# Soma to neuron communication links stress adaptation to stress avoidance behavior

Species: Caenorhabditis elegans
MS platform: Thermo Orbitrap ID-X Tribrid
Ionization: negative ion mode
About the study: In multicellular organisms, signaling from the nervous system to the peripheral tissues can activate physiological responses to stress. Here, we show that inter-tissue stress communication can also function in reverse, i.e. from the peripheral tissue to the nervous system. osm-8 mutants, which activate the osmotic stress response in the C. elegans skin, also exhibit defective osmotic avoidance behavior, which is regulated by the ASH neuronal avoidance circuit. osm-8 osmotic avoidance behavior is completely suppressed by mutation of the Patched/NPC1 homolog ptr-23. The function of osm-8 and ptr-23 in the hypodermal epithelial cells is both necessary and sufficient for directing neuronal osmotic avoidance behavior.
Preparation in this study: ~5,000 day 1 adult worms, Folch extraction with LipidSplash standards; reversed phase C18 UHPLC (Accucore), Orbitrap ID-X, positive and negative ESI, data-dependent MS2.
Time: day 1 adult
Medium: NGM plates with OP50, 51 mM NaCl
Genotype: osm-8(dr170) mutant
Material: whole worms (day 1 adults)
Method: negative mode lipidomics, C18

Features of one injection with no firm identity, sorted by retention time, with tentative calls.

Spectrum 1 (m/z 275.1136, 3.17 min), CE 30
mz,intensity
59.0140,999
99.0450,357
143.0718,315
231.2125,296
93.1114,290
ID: Composition C12H19O7-; not identified further. A better scan would help confirm this. The spectrum may be mixed.
Peak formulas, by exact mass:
59.0140: C2H3O2-
99.0450: C5H7O2-
143.0718: C7H11O3-

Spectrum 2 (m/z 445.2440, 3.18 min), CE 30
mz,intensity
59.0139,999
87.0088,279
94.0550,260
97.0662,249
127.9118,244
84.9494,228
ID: Tentative composition C22H37O9-. A better scan would help confirm this. The spectrum may be mixed.
Peak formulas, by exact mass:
59.0139: C2H3O2-
87.0088: C3H3O3-
97.0662: C6H9O-

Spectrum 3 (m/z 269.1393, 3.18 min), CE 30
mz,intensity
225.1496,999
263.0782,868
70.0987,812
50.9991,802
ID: Tentative composition C14H21O5-. The spectrum may be mixed.

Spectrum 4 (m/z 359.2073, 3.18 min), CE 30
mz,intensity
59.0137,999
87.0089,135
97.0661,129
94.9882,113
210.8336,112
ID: Tentative composition C18H31O7-. The spectrum may be mixed.
Peak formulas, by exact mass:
59.0137: C2H3O2-
87.0089: C3H3O3-
97.0661: C6H9O-

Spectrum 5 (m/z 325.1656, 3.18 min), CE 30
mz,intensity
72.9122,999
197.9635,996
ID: Tentative composition C17H25O6-. Another ion of the same compound would help confirm this. The spectrum may be mixed.

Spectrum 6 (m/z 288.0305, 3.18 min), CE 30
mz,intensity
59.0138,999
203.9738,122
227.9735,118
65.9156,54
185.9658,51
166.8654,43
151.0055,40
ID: Ranked ion formulas (unconfirmed): C11H12Cl2N3O2- 0.13. The spectrum may be mixed.

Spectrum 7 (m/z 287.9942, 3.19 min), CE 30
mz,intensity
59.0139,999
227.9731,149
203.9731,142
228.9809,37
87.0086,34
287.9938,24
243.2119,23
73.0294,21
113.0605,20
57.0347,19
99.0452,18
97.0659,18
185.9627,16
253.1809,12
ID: Ranked ion formulas (unconfirmed): C8H8N3O5P2- 0.82; C6H11NO8PS- 0.08. Top candidate: [M-H]- of C8H9N3O5P2. If C8H8N3O5P2-: fragment formulas: 227.9731 C6H4N3O3P2-, 203.9731 C4H4N3O3P2-, 59.0139 C2H3O2-. The spectrum may be mixed.

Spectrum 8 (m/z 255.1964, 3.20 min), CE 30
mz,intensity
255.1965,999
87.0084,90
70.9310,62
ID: Composition C15H27O3-; not identified further. A better scan would help confirm this. The spectrum may be mixed.
Peak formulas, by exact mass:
87.0084: C3H3O3-
255.1965: precursor

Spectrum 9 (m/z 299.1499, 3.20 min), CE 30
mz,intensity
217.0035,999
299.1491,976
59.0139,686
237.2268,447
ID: Tentative composition C15H23O6-. A better scan would help confirm this. The spectrum may be mixed.

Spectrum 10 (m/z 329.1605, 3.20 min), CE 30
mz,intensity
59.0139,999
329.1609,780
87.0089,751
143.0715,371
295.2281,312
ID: Tentative composition C16H25O7-. A better scan would help confirm this. The spectrum may be mixed.
Peak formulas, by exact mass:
59.0139: C2H3O2-
87.0089: C3H3O3-
143.0715: C7H11O3-
329.1609: precursor

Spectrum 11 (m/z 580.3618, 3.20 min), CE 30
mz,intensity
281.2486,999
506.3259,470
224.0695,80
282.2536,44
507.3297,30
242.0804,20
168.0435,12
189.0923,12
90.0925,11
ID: Tentatively the lipid LPC 18:1 (C26H52NO7P, [M+CH3COO]-).
Peak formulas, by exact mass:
224.0695: C7H15NO5P-
281.2486: C18H33O2-
506.3259: C25H49NO7P-

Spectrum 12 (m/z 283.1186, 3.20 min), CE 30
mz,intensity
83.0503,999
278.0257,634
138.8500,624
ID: Tentative composition C14H19O6-. The spectrum may be mixed.

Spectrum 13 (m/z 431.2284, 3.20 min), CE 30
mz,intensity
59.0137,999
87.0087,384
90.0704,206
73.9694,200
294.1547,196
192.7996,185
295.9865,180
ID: Composition C21H35O9-; not identified further. A better scan would help confirm this.
Peak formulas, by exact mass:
59.0137: C2H3O2-
87.0087: C3H3O3-

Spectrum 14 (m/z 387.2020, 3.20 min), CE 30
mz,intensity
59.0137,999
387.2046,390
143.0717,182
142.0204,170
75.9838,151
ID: Tentative composition C19H31O8-. The spectrum may be mixed.
Peak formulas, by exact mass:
59.0137: C2H3O2-
143.0717: C7H11O3-
387.2046: precursor

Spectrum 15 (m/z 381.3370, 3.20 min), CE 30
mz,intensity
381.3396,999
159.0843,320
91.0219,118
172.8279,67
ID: Tentative composition C24H45O3-. A better scan would help confirm this.
